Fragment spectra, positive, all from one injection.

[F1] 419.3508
107.049 (100, C7H7O+), 149.058 (31, C9H9O2+), 149.023 (29), 71.084 (11), 127.147 (8, C9H19+), 121.064 (7, C8H9O+), 57.069 (6, C4H9+), 85.103 (6), 122.067 (6), 123.121 (4)
ID: Likely formula C27H46O3 ([M+H]+, ion C27H47O3+). Class: Fatty Acyls. (p = 0.95). RT = 22.0 min.
Chance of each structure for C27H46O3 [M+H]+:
  octadecyl 3-(4-hydroxyphenyl)propanoate, CCCCCCCCCCCCCCCCCCOC(=O)CCc1ccc(O)cc1, p=29%
  not listed, p=71%

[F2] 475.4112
107.049 (100, C7H7O+), 163.108 (24), 114.093 (12), 153.093 (12), 155.960 (9), 160.087 (8), 164.113 (8), 76.097 (8), 214.961 (8), 319.194 (8)
ID: Likely formula C31H54O3 ([M+H]+, ion C31H55O3+). This scan alone may not settle the call. (p = 0.70). RT = 22.0 min.
Chance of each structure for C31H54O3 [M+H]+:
  tetradecyl 3-(3,5-ditert-butyl-4-hydroxyphenyl)propanoate, CCCCCCCCCCCCCCOC(=O)CCc1cc(C(C)(C)C)c(O)c(C(C)(C)C)c1, p=31%
  octadecyl 3-(3-tert-butyl-4-hydroxyphenyl)propanoate, CCCCCCCCCCCCCCCCCCOC(=O)CCc1ccc(O)c(C(C)(C)C)c1, p=11%
  CC(C)CCCCCCCCCCCOC(=O)CCc1cc(C(C)(C)C)c(O)c(C(C)(C)C)c1, p=5%
  not listed, p=53%

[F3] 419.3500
107.049 (100, C7H7O+), 59.060 (20), 108.054 (14), 149.059 (11, C9H9O2+), 149.022 (10), 85.101 (9, C6H13+), 127.149 (8, C9H19+), 57.066 (7), 80.946 (5), 181.121 (4, C11H17O2+)
ID: Likely formula C27H46O3 ([M+H]+, ion C27H47O3+). This scan alone may not settle the call. (p = 0.92). RT = 22.0 min.
Chance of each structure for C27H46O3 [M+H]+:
  octadecyl 3-(4-hydroxyphenyl)propanoate, CCCCCCCCCCCCCCCCCCOC(=O)CCc1ccc(O)cc1, p=30%
  3-(4-octadecoxyphenyl)propanoic acid, CCCCCCCCCCCCCCCCCCOc1ccc(CCC(=O)O)cc1, p=3%
  not listed, p=67%

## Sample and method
Species: Nepenthes x ventrata
Mass spectrometer: Bruker Daltonics maXis series
Study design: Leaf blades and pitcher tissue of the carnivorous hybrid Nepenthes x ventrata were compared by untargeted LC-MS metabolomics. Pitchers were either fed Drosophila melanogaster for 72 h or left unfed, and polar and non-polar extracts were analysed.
Sample metadata: extract: non-polar (MTBE); treatment: untreated (no prey); material: pitcher tissue; method: diluted 1:10 injection, positive mode; time: 0 h
Study: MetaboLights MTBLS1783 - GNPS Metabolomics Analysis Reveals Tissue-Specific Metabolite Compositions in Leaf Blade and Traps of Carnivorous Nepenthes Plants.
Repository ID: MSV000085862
